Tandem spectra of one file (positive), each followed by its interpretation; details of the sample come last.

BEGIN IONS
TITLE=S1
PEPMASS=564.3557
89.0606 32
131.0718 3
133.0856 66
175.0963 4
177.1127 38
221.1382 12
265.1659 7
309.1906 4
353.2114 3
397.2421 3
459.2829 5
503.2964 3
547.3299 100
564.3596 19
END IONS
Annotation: Best structure, with high confidence: dodecaethylene glycol, OCCOCCOCCOCCOCCOCCOCCOCCOCCOCCOCCOCCO (C24H50O13, [M+NH4]+). Class: Organooxygen compounds. Confidence 0.96. Retention 13.0 min.
Ranked candidates for C24H50O13 [M+NH4]+: dodecaethylene glycol, OCCOCCOCCOCCOCCOCCOCCOCCOCCOCCOCCOCCO, p=0.96 | other, p=0.04
Fragment ions: 564.3596: C24H54NO13+ precursor | 459.2829: C20H43O11+ (*OCCOCCOCCOCCOCCOCCOCCOCCOCCOCCO) | 265.1659: C12H25O6+ (*CCOCCOCCOCCOCCOCCO) | 221.1382: C10H21O5+ (*CCOCCOCCOCCOCCO) | 177.1127: C8H17O4+ (*CCOCCOCCOCCO) | 133.0856: C6H13O3+ (*CCOCCOCCO) | 89.0606: C4H9O2+ (*CCOCCO)

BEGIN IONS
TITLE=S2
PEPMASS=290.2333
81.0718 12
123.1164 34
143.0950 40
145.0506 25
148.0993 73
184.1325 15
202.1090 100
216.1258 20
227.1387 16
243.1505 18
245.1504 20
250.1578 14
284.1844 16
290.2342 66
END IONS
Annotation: No annotation. Retention 12.9 min.

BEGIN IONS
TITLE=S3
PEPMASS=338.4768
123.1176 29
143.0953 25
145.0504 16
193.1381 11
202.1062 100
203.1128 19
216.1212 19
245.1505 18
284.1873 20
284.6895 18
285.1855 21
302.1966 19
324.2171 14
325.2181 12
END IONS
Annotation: Fragments with one fitting formula: 123.1176 C9H15+. Retention 13.0 min.

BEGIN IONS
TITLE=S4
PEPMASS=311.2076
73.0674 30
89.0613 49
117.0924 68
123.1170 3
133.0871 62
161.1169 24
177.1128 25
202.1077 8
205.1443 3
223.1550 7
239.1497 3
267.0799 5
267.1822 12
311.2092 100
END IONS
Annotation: [M+H]+ of C14H30O7; best candidate, uncertain: CCOCCOCCOCCOCCOCCOCCO. Class: Organooxygen compounds. Confidence 0.63. Retention 12.7 min.
Ranked candidates for C14H30O7 [M+H]+: CCOCCOCCOCCOCCOCCOCCO, p=0.63 | other, p=0.37
Fragment ions: 311.2092: C14H31O7+ precursor | 267.1822: C12H27O6+ loss of C2H4O | 239.1497: C10H23O6+ loss of C4H8O | 223.1550: C10H23O5+ loss of C4H8O2 | 177.1128: C8H17O4+ | 161.1169: C8H17O3+ | 133.0871: C6H13O3+ | 123.1170: C9H15+ | 117.0924: C6H13O2+

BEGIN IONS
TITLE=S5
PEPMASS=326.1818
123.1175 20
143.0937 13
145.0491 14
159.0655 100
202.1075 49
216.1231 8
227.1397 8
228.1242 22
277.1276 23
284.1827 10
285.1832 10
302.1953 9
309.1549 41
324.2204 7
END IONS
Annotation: Tentative formulas, best first: C13H28NO8+ 0.56. Top candidate: [M+NH4]+ of C13H24O8. Under C13H28NO8+: fragments: 309.1549 C13H25O8+, 277.1276 C12H21O7+, 228.1242 C11H18NO4+, 216.1231 C10H18NO4+, 159.0655 C7H11O4+, 145.0491 C6H9O4+, 123.1175 C9H15+. Losses from the precursor: NH3 to 309.1549. Retention 12.9 min.

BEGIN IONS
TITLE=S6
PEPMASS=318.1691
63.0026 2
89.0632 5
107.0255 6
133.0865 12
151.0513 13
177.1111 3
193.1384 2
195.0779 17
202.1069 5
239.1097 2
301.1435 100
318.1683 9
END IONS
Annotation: Losses from the precursor: NH3 to 301.1435. Retention 13.2 min.

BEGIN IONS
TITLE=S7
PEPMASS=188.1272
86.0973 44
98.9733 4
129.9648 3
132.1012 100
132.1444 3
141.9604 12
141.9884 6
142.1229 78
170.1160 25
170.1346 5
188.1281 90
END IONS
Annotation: Composition C9H18NO3+; not identified further. A better scan would help confirm this. Retention 13.0 min.

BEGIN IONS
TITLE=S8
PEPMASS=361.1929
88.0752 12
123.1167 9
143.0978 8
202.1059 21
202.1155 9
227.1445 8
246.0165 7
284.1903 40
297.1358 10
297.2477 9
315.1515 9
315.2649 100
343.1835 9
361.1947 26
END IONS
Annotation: Fragments with one fitting formula: 88.0752 C4H10NO+. Retention 13.2 min.

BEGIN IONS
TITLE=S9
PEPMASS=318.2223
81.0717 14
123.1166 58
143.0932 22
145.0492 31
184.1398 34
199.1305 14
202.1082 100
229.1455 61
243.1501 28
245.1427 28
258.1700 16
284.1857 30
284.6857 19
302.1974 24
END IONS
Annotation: Unassigned. Retention 13.0 min.

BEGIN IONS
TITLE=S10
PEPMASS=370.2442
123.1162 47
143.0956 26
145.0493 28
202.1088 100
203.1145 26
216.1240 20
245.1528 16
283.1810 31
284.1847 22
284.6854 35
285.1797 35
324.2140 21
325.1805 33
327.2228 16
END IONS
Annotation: Unknown. Retention 12.6 min.

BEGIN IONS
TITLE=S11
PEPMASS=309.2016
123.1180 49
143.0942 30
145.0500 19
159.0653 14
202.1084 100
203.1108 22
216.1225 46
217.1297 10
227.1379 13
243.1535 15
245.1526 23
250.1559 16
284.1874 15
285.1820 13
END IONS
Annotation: Tentative formulas, best first: C13H29N2O6+ 0.23. Fragments with one fitting formula: 123.1180 C9H15+. Retention 12.9 min.

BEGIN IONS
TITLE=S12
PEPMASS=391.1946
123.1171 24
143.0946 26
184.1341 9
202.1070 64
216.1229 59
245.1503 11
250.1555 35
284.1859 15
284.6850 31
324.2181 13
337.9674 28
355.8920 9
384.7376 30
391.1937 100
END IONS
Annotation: Fragments with one fitting formula: 123.1171 C9H15+. Retention 12.9 min.

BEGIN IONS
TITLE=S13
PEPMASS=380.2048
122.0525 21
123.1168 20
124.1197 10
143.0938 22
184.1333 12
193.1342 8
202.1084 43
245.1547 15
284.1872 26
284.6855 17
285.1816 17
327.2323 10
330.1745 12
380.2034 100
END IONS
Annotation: Fragments with one fitting formula: 123.1168 C9H15+. Retention 13.2 min.

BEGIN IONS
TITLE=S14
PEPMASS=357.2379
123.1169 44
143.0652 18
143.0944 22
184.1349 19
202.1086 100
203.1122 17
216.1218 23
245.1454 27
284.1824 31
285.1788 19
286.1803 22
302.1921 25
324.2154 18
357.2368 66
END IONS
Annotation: Fragments with one fitting formula: 123.1169 C9H15+. Retention 13.1 min.

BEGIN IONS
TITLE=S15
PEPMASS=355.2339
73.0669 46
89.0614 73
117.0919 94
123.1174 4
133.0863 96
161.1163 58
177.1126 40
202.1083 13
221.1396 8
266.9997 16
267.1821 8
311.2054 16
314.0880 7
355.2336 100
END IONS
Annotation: Tentative composition C16H35O8+. The call may need more than this one scan. Confidence 0.57. Retention 13.1 min.
Fragment ions: 355.2336: C16H35O8+ precursor | 311.2054: C14H31O7+ loss of C2H4O | 267.1821: C12H27O6+ loss of C4H8O2 | 221.1396: C10H21O5+ | 177.1126: C8H17O4+ | 133.0863: C6H13O3+ | 123.1174: C9H15+ | 117.0919: C6H13O2+

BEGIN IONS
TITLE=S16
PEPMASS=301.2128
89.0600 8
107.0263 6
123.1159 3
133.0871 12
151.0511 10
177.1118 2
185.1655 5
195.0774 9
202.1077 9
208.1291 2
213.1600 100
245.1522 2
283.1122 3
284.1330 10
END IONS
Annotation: Tentative composition C15H29N2O4+. Confidence 0.63. Retention 13.2 min.
Ranked candidates for C15H28N2O4 [M+H]+: CCOC(=O)CCN1CCCN(CCC(=O)OCC)CC1, p=0.14 | other, p=0.86
Fragment ions: 213.1600: C11H21N2O2+ loss of C4H8O2 | 202.1077: C9H16NO4+ loss of C6H13N | 185.1655: C10H21N2O+ | 151.0511: C7H7N2O2+

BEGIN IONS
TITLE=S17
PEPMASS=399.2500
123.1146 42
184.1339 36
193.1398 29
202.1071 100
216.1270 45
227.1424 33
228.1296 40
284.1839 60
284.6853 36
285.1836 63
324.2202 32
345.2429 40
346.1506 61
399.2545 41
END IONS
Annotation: Losses from the precursor: C2H5NO2 to 324.2202. Retention 12.9 min.

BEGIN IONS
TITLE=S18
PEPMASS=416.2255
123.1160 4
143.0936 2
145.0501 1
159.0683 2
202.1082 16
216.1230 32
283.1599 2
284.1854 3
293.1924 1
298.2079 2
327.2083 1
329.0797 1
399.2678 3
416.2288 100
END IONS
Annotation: Tentative composition C20H34NO8+. Confidence 0.51. Retention 12.9 min.
Fragment ions: 416.2288: C20H34NO8+ precursor | 284.1854: C15H26NO4+ | 216.1230: C10H18NO4+ | 202.1082: C9H16NO4+

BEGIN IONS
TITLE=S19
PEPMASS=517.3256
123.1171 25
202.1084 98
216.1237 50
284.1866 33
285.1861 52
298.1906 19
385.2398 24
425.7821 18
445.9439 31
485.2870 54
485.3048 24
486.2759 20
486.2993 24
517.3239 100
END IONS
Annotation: Fragments with one fitting formula: 123.1171 C9H15+. Retention 12.6 min.

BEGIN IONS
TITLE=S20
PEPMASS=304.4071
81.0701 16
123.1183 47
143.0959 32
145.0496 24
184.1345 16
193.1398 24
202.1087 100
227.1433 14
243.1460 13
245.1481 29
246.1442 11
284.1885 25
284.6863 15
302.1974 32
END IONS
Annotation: Fragments with one fitting formula: 81.0701 C6H9+. Retention 12.9 min.

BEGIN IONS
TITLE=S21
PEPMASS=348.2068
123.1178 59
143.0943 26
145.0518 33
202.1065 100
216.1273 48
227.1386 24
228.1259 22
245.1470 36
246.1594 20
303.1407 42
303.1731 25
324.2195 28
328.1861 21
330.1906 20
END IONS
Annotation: Fragments with one fitting formula: 123.1178 C9H15+. Retention 13.2 min.

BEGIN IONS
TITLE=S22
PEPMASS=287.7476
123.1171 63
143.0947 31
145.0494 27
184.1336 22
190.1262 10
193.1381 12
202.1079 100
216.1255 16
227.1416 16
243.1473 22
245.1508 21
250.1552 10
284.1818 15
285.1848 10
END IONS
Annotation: No confident match or formula. Retention 12.7 min.

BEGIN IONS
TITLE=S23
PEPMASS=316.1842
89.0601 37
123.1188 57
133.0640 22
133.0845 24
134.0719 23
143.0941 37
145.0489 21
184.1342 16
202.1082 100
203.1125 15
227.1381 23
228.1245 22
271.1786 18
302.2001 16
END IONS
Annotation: Fragments with one fitting formula: 89.0601 C4H9O2+. Possible markers: 89.0601 (polyethylene glycol unit). Retention 13.2 min.

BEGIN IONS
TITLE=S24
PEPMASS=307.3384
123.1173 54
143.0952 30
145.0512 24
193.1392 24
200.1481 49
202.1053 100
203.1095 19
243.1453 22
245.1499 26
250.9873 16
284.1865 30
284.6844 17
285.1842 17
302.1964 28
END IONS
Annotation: Fragments with one fitting formula: 123.1173 C9H15+. Retention 12.6 min.

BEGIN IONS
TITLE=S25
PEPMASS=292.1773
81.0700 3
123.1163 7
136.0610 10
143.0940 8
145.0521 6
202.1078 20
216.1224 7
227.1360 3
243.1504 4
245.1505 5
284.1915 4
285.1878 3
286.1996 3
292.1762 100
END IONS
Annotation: Fragments with one fitting formula: 81.0700 C6H9+. Retention 12.9 min.

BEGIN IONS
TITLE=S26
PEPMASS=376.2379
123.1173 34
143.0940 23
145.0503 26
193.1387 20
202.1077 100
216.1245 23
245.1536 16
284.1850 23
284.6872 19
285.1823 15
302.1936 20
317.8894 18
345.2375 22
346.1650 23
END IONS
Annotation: Fragments with one fitting formula: 123.1173 C9H15+. Retention 12.9 min.

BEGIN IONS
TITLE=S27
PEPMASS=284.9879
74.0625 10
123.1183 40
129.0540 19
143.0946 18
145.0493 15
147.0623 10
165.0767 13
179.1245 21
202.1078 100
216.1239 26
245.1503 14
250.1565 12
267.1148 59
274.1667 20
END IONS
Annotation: No confident match or formula. Retention 12.9 min.

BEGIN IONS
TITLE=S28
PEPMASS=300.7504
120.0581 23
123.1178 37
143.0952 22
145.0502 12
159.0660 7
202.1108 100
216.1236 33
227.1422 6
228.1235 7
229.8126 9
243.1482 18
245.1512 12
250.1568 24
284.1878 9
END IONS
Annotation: No confident match or formula. Retention 13.0 min.

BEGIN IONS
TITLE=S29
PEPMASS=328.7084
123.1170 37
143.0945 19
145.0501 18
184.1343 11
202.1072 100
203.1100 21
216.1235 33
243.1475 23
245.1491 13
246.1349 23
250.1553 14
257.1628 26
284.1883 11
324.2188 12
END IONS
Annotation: Fragments with one fitting formula: 123.1170 C9H15+. Retention 12.6 min.

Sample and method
MS platform: TripleTOF 5600
Material: culture medium
Method: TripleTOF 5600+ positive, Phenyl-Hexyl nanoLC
Run type: medium control
Treatment: 5.13 M NaCl
Project: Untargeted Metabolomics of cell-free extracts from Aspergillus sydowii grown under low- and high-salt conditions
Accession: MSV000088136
